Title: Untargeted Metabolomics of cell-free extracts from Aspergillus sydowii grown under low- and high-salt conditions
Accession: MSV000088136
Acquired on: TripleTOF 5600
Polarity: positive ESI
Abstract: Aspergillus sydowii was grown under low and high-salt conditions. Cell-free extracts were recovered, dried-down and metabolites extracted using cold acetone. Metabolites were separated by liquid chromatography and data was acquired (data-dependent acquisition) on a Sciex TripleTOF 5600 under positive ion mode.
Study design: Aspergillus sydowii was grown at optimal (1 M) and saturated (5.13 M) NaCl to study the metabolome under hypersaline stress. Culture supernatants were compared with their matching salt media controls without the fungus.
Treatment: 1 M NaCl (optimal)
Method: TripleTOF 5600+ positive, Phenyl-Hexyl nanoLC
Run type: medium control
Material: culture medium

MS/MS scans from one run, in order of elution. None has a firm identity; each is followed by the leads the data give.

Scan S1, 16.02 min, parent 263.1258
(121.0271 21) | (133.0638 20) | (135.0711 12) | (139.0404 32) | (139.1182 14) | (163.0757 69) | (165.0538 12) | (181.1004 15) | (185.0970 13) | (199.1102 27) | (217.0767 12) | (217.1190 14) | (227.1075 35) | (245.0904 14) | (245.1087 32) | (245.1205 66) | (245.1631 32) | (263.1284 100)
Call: Best ion formula, uncertain: C15H19O4+. (p = 0.86).
Peak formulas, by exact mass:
  m/z 263.1284 C15H19O4+ (precursor)
  m/z 245.1205 C15H17O3+ (H2O lost)
  m/z 227.1075 C15H15O2+ (2 H2O lost)
  m/z 185.0970 C13H13O+ (C2H6O3 lost)
  m/z 181.1004 C14H13+ (CH6O4 lost)
  m/z 165.0538 C9H9O3+ (C6H10O lost)
  m/z 163.0757 C10H11O2+
  m/z 139.0404 C7H7O3+
  m/z 133.0638 C9H9O+
  m/z 121.0271 C7H5O2+
Structure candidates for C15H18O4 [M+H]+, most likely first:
  Helenalin, C=C1C(=O)OC2CC(C)C3C=CC(=O)C3(C)C(O)C12 (47%)
  8-hydroxy-4-oxopseudoguai-2(3),11(13)-dien-12,6-olide, C=C1C(=O)OC2C1C(O)CC(C)C1C=CC(=O)C12C (3%)
  something else (50%)

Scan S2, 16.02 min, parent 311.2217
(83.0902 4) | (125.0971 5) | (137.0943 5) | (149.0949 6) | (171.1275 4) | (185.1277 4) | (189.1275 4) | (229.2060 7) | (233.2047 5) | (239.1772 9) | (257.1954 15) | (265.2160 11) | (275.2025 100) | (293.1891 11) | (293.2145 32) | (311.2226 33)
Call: C18H31O4+; most likely C18H30O4 as [M+H]+. No structure assigned. (p = 0.77).
Peak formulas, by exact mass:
  m/z 311.2226 C18H31O4+ (precursor)
  m/z 293.2145 C18H29O3+ (H2O lost)
  m/z 275.2025 C18H27O2+ (2 H2O lost)
  m/z 265.2160 C17H29O2+ (CH2O2 lost)
  m/z 125.0971 C8H13O+

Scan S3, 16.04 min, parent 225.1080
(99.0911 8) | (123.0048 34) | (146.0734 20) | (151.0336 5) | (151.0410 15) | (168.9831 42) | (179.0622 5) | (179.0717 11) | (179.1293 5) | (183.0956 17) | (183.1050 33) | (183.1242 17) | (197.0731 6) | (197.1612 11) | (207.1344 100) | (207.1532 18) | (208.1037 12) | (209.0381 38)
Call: The ion is C10H18NaO4+. Another ion of the same compound would help confirm this.

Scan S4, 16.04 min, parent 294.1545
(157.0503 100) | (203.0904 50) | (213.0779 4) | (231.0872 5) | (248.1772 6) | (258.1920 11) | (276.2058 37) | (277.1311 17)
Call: Tentatively Triethyl citrate, CCOC(=O)CC(O)(CC(=O)OCC)C(=O)OCC (C12H20O7, [M+NH4]+). Class: Carboxylic acids and derivatives. (p = 0.67).
Peak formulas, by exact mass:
  m/z 277.1311 C12H21O7+ (NH3 lost)
  m/z 231.0872 C10H15O6+ (C2H9NO lost)
  m/z 213.0779 C10H13O5+ (C2H11NO2 lost)
  m/z 203.0904 C9H15O5+ (C3H9NO2 lost)
  m/z 157.0503 C7H9O4+
Structure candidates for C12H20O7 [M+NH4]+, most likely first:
  Triethyl citrate, CCOC(=O)CC(O)(CC(=O)OCC)C(=O)OCC (67%)
  2,5-diethoxy-3-ethoxycarbonyl-5-oxopentanoic acid, CCOC(=O)CC(C(=O)OCC)C(OCC)C(=O)O (5%)
  diethyl 2-(2-ethoxy-2-oxoethoxy)butanedioate, CCOC(=O)COC(CC(=O)OCC)C(=O)OCC (3%)
  diethyl 2-(1-ethoxy-1-oxopropan-2-yl)oxypropanedioate, CCOC(=O)C(C)OC(C(=O)OCC)C(=O)OCC (3%)
  diethyl 3-hydroxy-3-(2-methoxyacetyl)pentanedioate, CCOC(=O)CC(O)(CC(=O)OCC)C(=O)COC (3%)
  something else (19%)

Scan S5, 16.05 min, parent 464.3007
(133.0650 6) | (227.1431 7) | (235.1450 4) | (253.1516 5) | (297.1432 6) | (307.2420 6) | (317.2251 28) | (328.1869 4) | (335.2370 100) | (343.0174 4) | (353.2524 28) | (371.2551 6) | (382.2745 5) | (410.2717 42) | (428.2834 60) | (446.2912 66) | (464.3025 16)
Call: Tentatively 7-oxo-glycodeoxycholate, CC(CCC(=O)NCC(=O)O)C1CCC2C3C(=O)CC4CC(O)CCC4(C)C3CC(O)C12C (C26H41NO6, [M+H]+). (p = 0.56).
Peak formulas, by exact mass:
  m/z 464.3025 C26H42NO6+ (precursor)
  m/z 446.2912 C26H40NO5+ (H2O lost)
  m/z 428.2834 C26H38NO4+ (2 H2O lost)
  m/z 410.2717 C26H36NO3+ (3 H2O lost)
  m/z 382.2745 C25H36NO2+ (CH6O4 lost)
  m/z 353.2524 C24H33O2+
  m/z 335.2370 C24H31O+
  m/z 317.2251 C24H29+
  m/z 307.2420 C23H31+
  m/z 227.1431 C16H19O+
  m/z 133.0650 C9H9O+
Structure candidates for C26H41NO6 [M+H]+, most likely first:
  7-oxo-glycodeoxycholate, CC(CCC(=O)NCC(=O)O)C1CCC2C3C(=O)CC4CC(O)CCC4(C)C3CC(O)C12C (56%)
  something else (44%)

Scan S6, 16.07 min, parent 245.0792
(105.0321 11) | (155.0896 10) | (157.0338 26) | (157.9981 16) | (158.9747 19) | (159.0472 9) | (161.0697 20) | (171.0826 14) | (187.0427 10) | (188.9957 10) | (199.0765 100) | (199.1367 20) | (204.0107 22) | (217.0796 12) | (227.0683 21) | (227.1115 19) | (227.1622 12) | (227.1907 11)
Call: Best ion formula, uncertain: C14H13O4+.

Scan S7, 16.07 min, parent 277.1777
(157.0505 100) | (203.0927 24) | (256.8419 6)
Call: Best ion formula, uncertain: C15H26NaO3+. Another ion of the same compound would help confirm this. Some main peaks are unassigned, so the spectrum may be mixed.

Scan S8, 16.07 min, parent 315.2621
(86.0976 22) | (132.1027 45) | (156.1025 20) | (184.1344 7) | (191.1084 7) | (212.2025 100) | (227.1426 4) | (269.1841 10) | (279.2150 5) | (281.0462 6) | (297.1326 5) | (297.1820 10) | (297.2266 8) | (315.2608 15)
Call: Best ion formula, uncertain: C17H35N2O3+. A better scan would help confirm this. (p = 0.73).
Peak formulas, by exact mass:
  m/z 212.2025 C13H26NO+
  m/z 184.1344 C10H18NO2+
  m/z 156.1025 C8H14NO2+
  m/z 132.1027 C6H14NO2+
  m/z 86.0976 C5H12N+
Structure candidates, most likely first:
  2-[3-(decanoylamino)propyl-dimethylazaniumyl]acetate, CCCCCCCCCC(=O)NCCC[N+](C)(C)CC(=O)[O-] as [M+H]+ (24%)
  carboxymethyl-[3-(decanoylamino)propyl]-dimethylazanium, CCCCCCCCCC(=O)NCCC[N+](C)(C)CC(=O)O as [M]+ (11%)
  something else (65%)

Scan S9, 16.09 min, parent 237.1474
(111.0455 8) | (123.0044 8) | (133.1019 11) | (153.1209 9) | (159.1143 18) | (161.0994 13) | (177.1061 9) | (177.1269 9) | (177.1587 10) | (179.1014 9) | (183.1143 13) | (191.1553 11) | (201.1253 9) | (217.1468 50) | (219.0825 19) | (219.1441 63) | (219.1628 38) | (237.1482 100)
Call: Best ion formula, uncertain: C14H21O3+. Another ion of the same compound would help confirm this.

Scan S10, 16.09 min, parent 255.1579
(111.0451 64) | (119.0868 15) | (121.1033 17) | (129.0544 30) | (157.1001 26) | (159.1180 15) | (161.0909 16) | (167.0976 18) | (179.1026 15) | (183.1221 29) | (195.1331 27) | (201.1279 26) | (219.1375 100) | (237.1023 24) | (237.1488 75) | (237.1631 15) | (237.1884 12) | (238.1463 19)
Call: Best ion formula, uncertain: C14H23O4+. (p = 0.61).
Peak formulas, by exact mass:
  m/z 237.1488 C14H21O3+ (H2O lost)
  m/z 219.1375 C14H19O2+ (2 H2O lost)
  m/z 201.1279 C14H17O+ (3 H2O lost)
  m/z 159.1180 C12H15+ (C2H8O4 lost)
  m/z 157.1001 C12H13+ (C2H10O4 lost)
  m/z 129.0544 C6H9O3+
  m/z 121.1033 C9H13+
  m/z 119.0868 C9H11+
  m/z 111.0451 C6H7O2+

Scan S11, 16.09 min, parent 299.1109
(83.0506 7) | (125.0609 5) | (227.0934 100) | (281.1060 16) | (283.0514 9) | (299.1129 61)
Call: Tentatively pentaerythritol triacetate, C=CC(=O)OCC(CO)(COC(=O)C=C)COC(=O)C=C (C14H18O7, [M+H]+). (p = 0.54).
Peak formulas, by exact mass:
  m/z 299.1129 C14H19O7+ (precursor)
  m/z 281.1060 C14H17O6+ (H2O lost)
  m/z 227.0934 C11H15O5+ (C3H4O2 lost)
  m/z 125.0609 C7H9O2+
  m/z 83.0506 C5H7O+
Structure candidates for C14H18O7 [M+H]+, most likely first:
  pentaerythritol triacetate, C=CC(=O)OCC(CO)(COC(=O)C=C)COC(=O)C=C (54%)
  C=CC(=O)OCC(CCO)(COC(=O)C=C)OC(=O)C=C (7%)
  C=CC(=O)OCC(CO)C(COC(=O)C=C)OC(=O)C=C (7%)
  [5-hydroxy-2,3-di(prop-2-enoyloxy)pentyl] prop-2-enoate, C=CC(=O)OCC(OC(=O)C=C)C(CCO)OC(=O)C=C (5%)
  something else (27%)

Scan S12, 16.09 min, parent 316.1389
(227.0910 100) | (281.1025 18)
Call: Best ion formula, uncertain: C12H23NNaO7+. Another ion of the same compound would help confirm this. (p = 0.75)

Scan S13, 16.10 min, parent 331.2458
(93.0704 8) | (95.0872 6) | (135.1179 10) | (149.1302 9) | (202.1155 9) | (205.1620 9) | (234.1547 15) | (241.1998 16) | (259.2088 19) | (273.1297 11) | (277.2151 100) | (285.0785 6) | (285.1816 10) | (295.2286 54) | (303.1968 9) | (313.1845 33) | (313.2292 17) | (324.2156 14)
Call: Best ion formula, uncertain: C18H35O5+. A better scan would help confirm this. (p = 0.71).
Peak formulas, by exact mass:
  m/z 295.2286 C18H31O3+ (2 H2O lost)
  m/z 277.2151 C18H29O2+ (3 H2O lost)
  m/z 259.2088 C18H27O+ (H8O4 lost)
  m/z 135.1179 C10H15+
  m/z 95.0872 C7H11+
  m/z 93.0704 C7H9+

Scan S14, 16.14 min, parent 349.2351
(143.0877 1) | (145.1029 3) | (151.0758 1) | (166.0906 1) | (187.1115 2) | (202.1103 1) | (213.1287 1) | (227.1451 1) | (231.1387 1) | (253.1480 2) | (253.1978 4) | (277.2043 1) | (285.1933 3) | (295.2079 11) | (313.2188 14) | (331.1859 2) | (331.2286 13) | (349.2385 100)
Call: C21H33O4+; most likely C21H32O4 as [M+H]+. No structure assigned. (p = 0.83).
Peak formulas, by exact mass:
  m/z 349.2385 C21H33O4+ (precursor)
  m/z 331.2286 C21H31O3+ (H2O lost)
  m/z 313.2188 C21H29O2+ (2 H2O lost)
  m/z 295.2079 C21H27O+ (3 H2O lost)
  m/z 253.1978 C19H25+ (C2H8O4 lost)
  m/z 231.1387 C15H19O2+
  m/z 187.1115 C13H15O+
  m/z 151.0758 C9H11O2+
  m/z 145.1029 C11H13+
  m/z 143.0877 C11H11+
Structure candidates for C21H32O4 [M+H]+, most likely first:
  Alfadolone, CC12CC(=O)C3C(CCC4CC(O)CCC43C)C1CCC2C(=O)CO (23%)
  CC(=O)C1(O)CCC2C3CCC4CC(O)CCC4(C)C3C(=O)CC21C (9%)
  5beta-dihydrocorticosterone, CC12CC(O)C3C(CCC4CC(=O)CCC43C)C1CCC2C(=O)CO (5%)
  something else (63%)

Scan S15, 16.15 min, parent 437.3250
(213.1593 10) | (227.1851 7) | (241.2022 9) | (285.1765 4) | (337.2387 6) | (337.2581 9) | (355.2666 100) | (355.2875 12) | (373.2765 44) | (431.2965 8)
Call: Best ion formula, uncertain: C26H45O5+. A better scan would help confirm this. (p = 0.86).
Peak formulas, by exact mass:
  m/z 373.2765 C24H37O3+ (C2H8O2 lost)
  m/z 355.2875 C21H39O4+ (C5H6O lost)
  m/z 355.2666 C24H35O2+ (C2H10O3 lost)
  m/z 337.2581 C24H33O+
  m/z 337.2387 C20H33O4+
Structure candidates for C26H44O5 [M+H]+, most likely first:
  CCOC(=O)CCC(C)C1CCC2C3C(O)CC4CC(O)CCC4(C)C3CC(O)C12C (10%)
  CCOC1CCC2(C)C(C1)CC(O)C1C2CC(O)C2(C)C(C(C)CCC(=O)O)CCC12 (5%)
  something else (85%)

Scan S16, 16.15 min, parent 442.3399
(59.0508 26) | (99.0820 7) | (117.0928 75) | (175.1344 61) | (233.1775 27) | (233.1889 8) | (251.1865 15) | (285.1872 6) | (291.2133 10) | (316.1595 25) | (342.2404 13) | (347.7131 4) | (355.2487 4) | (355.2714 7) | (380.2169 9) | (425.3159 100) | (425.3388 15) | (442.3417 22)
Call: [M+NH4]+ of C21H44O8; probably PPG (7), CC(O)COC(C)COC(C)COC(C)COC(C)COC(C)COC(C)CO or a near isomer. (p = 0.74).
Peak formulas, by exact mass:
  m/z 442.3417 C21H48NO8+ (precursor)
  m/z 425.3159 C21H45O8+ (NH3 lost)
  m/z 251.1865 C12H27O5+
  m/z 233.1889 C16H25O+
  m/z 233.1775 C12H25O4+
  m/z 175.1344 C9H19O3+
  m/z 117.0928 C6H13O2+
  m/z 99.0820 C6H11O+
  m/z 59.0508 C3H7O+
Structure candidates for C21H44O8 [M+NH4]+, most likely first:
  PPG (7), CC(O)COC(C)COC(C)COC(C)COC(C)COC(C)COC(C)CO (39%)
  CC(O)COCC(C)OCC(C)OCC(C)OCC(C)OCC(C)OCC(C)O (7%)
  OCCCOCCCOCCCOCCCOCCCOCCCOCCCO (6%)
  something else (48%)

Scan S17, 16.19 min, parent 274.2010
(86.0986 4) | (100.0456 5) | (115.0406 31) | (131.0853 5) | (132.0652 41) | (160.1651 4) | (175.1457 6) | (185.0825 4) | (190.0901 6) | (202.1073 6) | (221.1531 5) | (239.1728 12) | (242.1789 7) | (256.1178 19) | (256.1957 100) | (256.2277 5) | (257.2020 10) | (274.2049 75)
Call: The ion is C14H28NO4+. A better scan would help confirm this.

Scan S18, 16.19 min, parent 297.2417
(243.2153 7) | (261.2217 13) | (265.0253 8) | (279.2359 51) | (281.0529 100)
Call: Best ion formula, uncertain: C18H33O3+. Another ion of the same compound would help confirm this. Some main peaks are unassigned, so the spectrum may be mixed.

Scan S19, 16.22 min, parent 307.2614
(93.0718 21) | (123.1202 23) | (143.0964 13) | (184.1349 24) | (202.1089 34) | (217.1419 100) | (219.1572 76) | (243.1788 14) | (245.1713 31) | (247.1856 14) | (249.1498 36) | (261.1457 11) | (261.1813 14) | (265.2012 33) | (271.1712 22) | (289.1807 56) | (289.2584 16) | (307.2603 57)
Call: Best ion formula, uncertain: C20H35O2+. A better scan would help confirm this.

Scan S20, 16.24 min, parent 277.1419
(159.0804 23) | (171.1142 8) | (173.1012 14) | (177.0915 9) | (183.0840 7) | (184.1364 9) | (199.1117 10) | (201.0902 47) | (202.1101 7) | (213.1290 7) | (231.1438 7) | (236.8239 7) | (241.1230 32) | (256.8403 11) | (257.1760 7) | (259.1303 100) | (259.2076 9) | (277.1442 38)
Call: Best ion formula, uncertain: C16H21O4+.

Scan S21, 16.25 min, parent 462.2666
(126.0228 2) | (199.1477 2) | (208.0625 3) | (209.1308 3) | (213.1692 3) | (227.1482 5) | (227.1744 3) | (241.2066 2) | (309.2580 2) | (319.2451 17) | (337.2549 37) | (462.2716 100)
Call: Best ion formula, uncertain: C26H40NO4S+. A better scan would help confirm this. (p = 0.87).
Peak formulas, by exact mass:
  m/z 462.2716 C26H40NO4S+ (precursor)
  m/z 309.2580 C23H33+
  m/z 227.1482 C13H23OS+
  m/z 213.1692 C13H25S+
  m/z 199.1477 C15H19+
  m/z 126.0228 C2H8NO3S+

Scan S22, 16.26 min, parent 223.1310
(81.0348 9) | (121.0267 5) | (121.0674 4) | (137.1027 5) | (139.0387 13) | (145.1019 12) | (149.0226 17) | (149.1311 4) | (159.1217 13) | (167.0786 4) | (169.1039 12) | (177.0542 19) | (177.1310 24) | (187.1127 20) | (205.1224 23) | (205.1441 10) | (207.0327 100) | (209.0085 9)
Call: Best ion formula, uncertain: C13H19O3+. A better scan would help confirm this.

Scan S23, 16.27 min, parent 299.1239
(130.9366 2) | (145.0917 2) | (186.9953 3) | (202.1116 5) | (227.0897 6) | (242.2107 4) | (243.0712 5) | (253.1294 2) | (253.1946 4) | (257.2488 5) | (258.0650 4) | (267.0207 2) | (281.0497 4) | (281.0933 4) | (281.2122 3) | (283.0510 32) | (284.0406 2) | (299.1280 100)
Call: Best ion formula, uncertain: C16H20NaO4+. Another ion of the same compound would help confirm this.

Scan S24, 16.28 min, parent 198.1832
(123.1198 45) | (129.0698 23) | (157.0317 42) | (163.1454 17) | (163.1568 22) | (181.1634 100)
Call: Best ion formula, uncertain: C12H24NO+. A better scan would help confirm this.

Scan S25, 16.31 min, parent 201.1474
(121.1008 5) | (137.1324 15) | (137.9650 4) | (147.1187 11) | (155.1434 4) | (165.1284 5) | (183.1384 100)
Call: Best ion formula, uncertain: C11H21O3+. A better scan would help confirm this. (p = 0.54).
Peak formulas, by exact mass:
  m/z 183.1384 C11H19O2+ (H2O lost)
  m/z 165.1284 C11H17O+ (2 H2O lost)
  m/z 155.1434 C10H19O+ (CH2O2 lost)
  m/z 147.1187 C11H15+ (3 H2O lost)
  m/z 137.1324 C10H17+ (CH2O2 + H2O lost)
  m/z 121.1008 C9H13+ (C2H8O3 lost)
